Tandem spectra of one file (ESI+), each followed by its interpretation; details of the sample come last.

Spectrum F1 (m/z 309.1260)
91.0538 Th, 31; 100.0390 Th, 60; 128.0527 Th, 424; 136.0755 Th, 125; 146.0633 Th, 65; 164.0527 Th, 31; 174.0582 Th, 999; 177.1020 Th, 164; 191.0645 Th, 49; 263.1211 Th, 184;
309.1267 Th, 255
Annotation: [M+H]+ of C15H20N2O3S, probably benzylpenilloic acid, CC1(C)SC(CNC(=O)Cc2ccccc2)NC1C(=O)O. Estimated probability 0.78. Elutes at 172 s.
Candidates for C15H20N2O3S [M+H]+, with the chance of each: benzylpenilloic acid, CC1(C)SC(CNC(=O)Cc2ccccc2)NC1C(=O)O, p=0.78; other, p=0.22
Assigned peaks: 309.1267 = C15H21N2O3S+ (precursor); 263.1211 = C14H19N2OS+ (CH2O2 lost); 177.1020 = C10H13N2O+; 174.0582 = C7H12NO2S+; 146.0633 = C6H12NOS+; 136.0755 = C8H10NO+; 128.0527 = C6H10NS+; 100.0390 = C4H6NO2+

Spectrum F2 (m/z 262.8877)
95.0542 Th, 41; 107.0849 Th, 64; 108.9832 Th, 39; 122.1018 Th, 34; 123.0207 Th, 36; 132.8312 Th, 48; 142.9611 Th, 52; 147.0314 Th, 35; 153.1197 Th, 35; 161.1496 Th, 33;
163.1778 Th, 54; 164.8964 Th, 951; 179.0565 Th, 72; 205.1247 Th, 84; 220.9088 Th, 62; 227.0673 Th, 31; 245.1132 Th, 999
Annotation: Likely inorganic or metal-containing ion. This scan alone may not settle the call. Estimated probability 0.76. Elutes at 156 s.

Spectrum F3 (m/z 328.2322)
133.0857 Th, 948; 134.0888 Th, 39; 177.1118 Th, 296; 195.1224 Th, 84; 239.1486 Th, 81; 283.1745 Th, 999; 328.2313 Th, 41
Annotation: C14H34NO7+; most likely C14H30O7 as [M+NH4]+. No structure assigned. Likely class: Organooxygen compounds. Estimated probability 0.81. Elutes at 176 s.
Candidates for C14H30O7 [M+NH4]+, with the chance of each: CCOCCOCCOCCOCCOCCOCCO, p=0.47; other, p=0.53
Assigned peaks: 328.2313 = C14H34NO7+ (precursor); 283.1745 = C12H27O7+ (C2H7N lost); 239.1486 = C10H23O6+ (C4H11NO lost); 195.1224 = C8H19O5+; 177.1118 = C8H17O4+; 133.0857 = C6H13O3+

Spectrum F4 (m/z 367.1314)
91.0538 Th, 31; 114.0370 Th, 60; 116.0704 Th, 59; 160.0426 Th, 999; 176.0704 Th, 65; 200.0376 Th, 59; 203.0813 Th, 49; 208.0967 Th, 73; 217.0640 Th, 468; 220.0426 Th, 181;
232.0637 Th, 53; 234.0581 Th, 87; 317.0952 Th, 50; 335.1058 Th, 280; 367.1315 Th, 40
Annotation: [M+H]+ of C17H22N2O5S, probably COC(=O)C(NC(=O)Cc1ccccc1)C1NC(C(=O)O)C(C)(C)S1. Estimated probability 0.72. Elutes at 169 s.
Candidates for C17H22N2O5S [M+H]+, with the chance of each: COC(=O)C(NC(=O)Cc1ccccc1)C1NC(C(=O)O)C(C)(C)S1, p=0.72; other, p=0.28
Assigned peaks: 367.1315 = C17H23N2O5S+ (precursor); 335.1058 = C16H19N2O4S+ (CH4O lost); 317.0952 = C16H17N2O3S+ (CH6O2 lost); 234.0581 = C12H12NO2S+; 232.0637 = C9H14NO4S+; 220.0426 = C11H10NO2S+; 208.0967 = C11H14NO3+; 203.0813 = C11H11N2O2+; 200.0376 = C8H10NO3S+; 176.0704 = C10H10NO2+; 160.0426 = C6H10NO2S+; 116.0704 = C5H10NO2+; 114.0370 = C5H8NS+

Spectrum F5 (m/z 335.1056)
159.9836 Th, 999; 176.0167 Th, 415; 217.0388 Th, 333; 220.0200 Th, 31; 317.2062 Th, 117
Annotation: Ion formula probably C16H19N2O4S+. This scan alone may not settle the call. Elutes at 164 s.

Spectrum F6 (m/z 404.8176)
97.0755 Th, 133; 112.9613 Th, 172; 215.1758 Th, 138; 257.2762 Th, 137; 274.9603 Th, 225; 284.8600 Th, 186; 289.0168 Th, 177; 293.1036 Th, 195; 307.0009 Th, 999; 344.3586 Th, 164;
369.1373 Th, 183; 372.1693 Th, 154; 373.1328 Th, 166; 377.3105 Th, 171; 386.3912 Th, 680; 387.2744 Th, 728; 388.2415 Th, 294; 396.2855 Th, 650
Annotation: Likely inorganic or metal-containing ion. This scan alone may not settle the call. Estimated probability 0.68. Elutes at 160 s.

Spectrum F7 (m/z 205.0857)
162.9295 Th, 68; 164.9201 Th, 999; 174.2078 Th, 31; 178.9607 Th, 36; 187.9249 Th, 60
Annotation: Likely inorganic or metal-containing ion. Estimated probability 0.80. Elutes at 149 s.

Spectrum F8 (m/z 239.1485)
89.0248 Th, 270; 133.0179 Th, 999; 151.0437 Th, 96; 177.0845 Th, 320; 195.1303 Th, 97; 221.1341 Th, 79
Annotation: Composition C10H23O6+; not identified further. This scan alone may not settle the call. Some main peaks are unassigned, so the spectrum may be mixed. Elutes at 170 s.

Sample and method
Organism or sample type: Homo sapiens
Instrument: LTQ Orbitrap Velos
Sample: treatment: icMERS-CoV infection; time: 0 hours; method: lipidomics, positive mode; material: Calu-3 2B4 cells
Dataset: Human Calu-3 cell lipidome response to an icMERS coronavirus
Accession: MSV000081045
